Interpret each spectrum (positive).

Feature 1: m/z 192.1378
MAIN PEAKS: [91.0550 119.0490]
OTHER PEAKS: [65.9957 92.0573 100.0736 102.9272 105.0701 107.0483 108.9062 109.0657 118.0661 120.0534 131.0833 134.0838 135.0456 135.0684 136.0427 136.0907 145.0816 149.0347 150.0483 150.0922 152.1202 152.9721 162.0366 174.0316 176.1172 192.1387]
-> [M+H]+ of C12H17NO; a weak lead is DEET, CCN(CC)C(=O)c1cccc(C)c1 or something close to it. Likely class: Benzene and substituted derivatives. RT 9.7 min.
Peak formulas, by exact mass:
- 192.1387: precursor
- 150.0922: C9H12NO+ loss of C3H6
- 119.0490: C8H7O+ loss of C4H11N
- 118.0661: C8H8N+ loss of C4H10O
- 109.0657: C7H9O+ loss of C5H9N
- 107.0483: C7H7O+ loss of C5H11N
- 105.0701: C8H9+ loss of C4H9NO
- 91.0550: C7H7+ loss of C5H11NO
- 65.9957: C3NO+ loss of C9H18
Candidates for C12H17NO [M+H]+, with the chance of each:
- DEET, CCN(CC)C(=O)c1cccc(C)c1, p=39%
- N,N-diethyl-2-methylbenzamide, CCN(CC)C(=O)c1ccccc1C, p=4%
- none of these, p=57%

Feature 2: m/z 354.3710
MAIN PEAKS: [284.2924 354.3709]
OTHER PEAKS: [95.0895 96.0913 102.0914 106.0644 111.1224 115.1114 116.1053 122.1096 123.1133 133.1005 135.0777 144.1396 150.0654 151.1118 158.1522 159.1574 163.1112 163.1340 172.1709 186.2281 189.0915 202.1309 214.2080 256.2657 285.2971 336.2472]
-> Likely formula C23H47NO ([M+H]+, ion C23H48NO+). Likely class: Fatty Acyls. RT 9.8 min.
Peak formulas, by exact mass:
- 354.3709: precursor
- 284.2924: C18H38NO+ loss of C5H10
- 256.2657: C16H34NO+ loss of C7H14
- 172.1709: C10H22NO+ loss of C13H26
- 158.1522: C9H20NO+ loss of C14H28
- 144.1396: C8H18NO+
- 116.1053: C6H14NO+
- 115.1114: C7H15O+
- 102.0914: C5H12NO+
Candidates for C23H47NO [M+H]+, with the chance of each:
- amylamine-C18:0, CCCCCCCCCCCCCCCCCC(=O)NCCCCC, p=14%
- N-(3-methylbutyl)octadecanamide, CCCCCCCCCCCCCCCCCC(=O)NCCC(C)C, p=11%
- none of these, p=75%

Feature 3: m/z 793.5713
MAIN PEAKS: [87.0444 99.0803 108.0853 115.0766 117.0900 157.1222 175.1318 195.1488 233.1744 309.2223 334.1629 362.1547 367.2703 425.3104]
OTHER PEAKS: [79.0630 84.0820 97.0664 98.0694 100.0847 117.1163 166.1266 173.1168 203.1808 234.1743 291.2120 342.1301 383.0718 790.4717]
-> Small ions: 97.0664 C6H9O+, 87.0444 C4H7O2+, 84.0820 C5H10N+. RT 9.9 min.

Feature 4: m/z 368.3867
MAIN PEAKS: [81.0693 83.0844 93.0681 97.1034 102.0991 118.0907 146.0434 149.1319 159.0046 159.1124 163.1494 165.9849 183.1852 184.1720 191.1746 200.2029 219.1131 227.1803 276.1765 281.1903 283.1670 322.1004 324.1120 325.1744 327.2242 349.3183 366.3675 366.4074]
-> Small ions: 163.1494 C12H19+, 83.0844 C6H11+. RT 10.0 min.

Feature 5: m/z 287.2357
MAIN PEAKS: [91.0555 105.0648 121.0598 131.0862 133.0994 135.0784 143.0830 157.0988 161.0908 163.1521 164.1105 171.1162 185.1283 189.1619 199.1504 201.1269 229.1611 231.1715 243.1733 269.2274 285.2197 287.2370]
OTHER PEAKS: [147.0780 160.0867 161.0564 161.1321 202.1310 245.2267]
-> Best ion formula, uncertain: C20H31O+. RT 10.1 min.

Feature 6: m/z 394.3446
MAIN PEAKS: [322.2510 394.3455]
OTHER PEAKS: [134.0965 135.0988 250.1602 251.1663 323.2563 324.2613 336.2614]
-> [M+H]+ of C28H43N; best candidate, uncertain: DODPA, CC(C)(C)CC(C)(C)c1ccc(Nc2ccc(C(C)(C)CC(C)(C)C)cc2)cc1. Likely class: Benzene and substituted derivatives. RT 10.1 min.
Peak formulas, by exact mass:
- 394.3455: precursor
- 322.2510: C23H32N+ loss of C5H12
- 134.0965: C9H12N+
Candidates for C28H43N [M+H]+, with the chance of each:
- DODPA, CC(C)(C)CC(C)(C)c1ccc(Nc2ccc(C(C)(C)CC(C)(C)C)cc2)cc1, p=70%
- CCCCCC(C)(C)c1ccc(Nc2ccc(C(C)(C)CCCCC)cc2)cc1, p=12%
- CCC(C)(C)C(C)(C)c1ccc(Nc2ccc(C(C)(C)C(C)(C)CC)cc2)cc1, p=4%
- none of these, p=14%

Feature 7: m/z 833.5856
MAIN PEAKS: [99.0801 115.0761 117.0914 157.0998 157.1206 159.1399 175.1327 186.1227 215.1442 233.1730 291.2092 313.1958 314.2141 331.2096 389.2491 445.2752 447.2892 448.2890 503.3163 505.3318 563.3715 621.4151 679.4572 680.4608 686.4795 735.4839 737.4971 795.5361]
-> Small ions: 159.1399 C9H19O2+. RT 10.1 min.

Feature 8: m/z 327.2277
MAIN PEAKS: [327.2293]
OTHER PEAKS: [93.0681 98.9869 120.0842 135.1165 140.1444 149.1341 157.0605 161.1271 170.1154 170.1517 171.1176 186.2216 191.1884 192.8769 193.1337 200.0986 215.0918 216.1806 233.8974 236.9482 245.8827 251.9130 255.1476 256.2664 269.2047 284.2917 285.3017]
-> Best ion formula, uncertain: C20H32NaO2+. Another ion of the same compound would help confirm this. RT 10.1 min.

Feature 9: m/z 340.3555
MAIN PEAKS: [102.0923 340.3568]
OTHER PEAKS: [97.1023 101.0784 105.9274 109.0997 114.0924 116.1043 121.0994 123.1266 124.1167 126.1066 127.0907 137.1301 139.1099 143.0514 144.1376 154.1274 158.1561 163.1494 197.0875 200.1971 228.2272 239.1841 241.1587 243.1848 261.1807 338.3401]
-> Best ion formula, uncertain: C22H46NO+. This spectrum alone may not be enough to confirm it. RT 10.2 min.

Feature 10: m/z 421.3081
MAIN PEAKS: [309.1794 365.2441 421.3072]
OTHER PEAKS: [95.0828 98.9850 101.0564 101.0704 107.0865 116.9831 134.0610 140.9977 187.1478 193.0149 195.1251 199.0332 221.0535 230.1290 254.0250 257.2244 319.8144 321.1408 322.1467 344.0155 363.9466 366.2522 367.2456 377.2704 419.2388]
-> Neutral losses: C4H8 to 365.2441. Small ions: 107.0865 C8H11+, 101.0704 C4H9N2O+. RT 10.3 min.

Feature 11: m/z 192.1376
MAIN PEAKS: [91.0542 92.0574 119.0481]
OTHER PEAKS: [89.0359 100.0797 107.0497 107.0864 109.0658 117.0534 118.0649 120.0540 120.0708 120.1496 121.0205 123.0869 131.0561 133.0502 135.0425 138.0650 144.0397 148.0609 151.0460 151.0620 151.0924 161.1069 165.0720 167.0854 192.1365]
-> Ion formula C12H18NO+; adduct and structure open. Likely class: Benzene and substituted derivatives. A better scan would help confirm this. RT 10.3 min.
Peak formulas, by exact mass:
- 192.1365: precursor
- 119.0481: C8H7O+ loss of C4H11N
- 118.0649: C8H8N+ loss of C4H10O
- 109.0658: C7H9O+ loss of C5H9N
- 107.0864: C8H11+ loss of C4H7NO
- 107.0497: C7H7O+ loss of C5H11N
- 91.0542: C7H7+ loss of C5H11NO

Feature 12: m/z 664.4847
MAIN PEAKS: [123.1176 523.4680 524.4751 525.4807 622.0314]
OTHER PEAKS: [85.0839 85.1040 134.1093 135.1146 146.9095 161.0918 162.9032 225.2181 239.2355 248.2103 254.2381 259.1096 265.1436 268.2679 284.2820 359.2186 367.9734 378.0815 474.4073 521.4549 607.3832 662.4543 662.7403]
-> Best ion formula, uncertain: C35H71NO8P+. Likely class: Glycerophospholipids. RT 10.3 min.
Peak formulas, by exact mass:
- 521.4549: C33H61O4+ loss of C2H10NO4P
- 474.4073: C27H57NO3P+ loss of C8H14O5
- 265.1436: C15H21O4+
- 239.2355: C16H31O+
- 123.1176: C9H15+

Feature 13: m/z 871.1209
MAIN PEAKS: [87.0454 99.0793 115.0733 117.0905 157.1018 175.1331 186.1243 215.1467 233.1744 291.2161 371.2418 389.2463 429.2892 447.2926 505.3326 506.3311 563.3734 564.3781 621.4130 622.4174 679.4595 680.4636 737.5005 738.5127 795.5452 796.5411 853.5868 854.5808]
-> Small ions: 157.1018 C12H13+, 87.0454 C4H7O2+. RT 10.4 min.

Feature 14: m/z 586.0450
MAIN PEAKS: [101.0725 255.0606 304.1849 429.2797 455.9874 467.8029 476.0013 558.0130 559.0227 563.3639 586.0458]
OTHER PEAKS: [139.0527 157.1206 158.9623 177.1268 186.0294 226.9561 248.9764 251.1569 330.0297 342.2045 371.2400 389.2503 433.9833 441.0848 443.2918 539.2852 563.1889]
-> Neutral losses: C2H4 to 558.0130. Small ions: 101.0725 C4H9N2O+. RT 10.5 min.

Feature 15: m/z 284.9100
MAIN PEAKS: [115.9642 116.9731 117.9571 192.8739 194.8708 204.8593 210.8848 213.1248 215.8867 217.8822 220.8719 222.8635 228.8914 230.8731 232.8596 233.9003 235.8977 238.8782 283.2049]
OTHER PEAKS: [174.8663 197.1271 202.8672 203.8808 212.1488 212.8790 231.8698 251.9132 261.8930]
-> Likely inorganic or metal-containing ion. RT 10.8 min.

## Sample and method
Source given for the study: environmental samples
Instrument: maXis
Preparation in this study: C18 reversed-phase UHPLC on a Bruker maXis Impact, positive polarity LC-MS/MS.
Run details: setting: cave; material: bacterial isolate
Project: Cave Bacteria Metabolic Profiling
Keywords: Cave Bacteria
Repository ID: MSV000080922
